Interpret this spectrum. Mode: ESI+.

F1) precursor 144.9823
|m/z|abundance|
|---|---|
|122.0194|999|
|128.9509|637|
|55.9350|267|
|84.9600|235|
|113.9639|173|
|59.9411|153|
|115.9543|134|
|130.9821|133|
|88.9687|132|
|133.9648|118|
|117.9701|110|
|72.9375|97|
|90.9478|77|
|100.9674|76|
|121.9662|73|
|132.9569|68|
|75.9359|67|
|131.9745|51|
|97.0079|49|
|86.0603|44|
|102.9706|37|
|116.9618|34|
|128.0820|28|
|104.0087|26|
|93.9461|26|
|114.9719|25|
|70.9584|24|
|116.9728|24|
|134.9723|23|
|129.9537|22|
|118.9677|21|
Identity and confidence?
Likely inorganic or metal-containing ion. Estimated probability 0.80. Retention 0.3 min.

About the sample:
Mass spectrometer: Q Exactive
This injection: method: C18 RP, positive, Q Exactive; run type: blank
Dataset: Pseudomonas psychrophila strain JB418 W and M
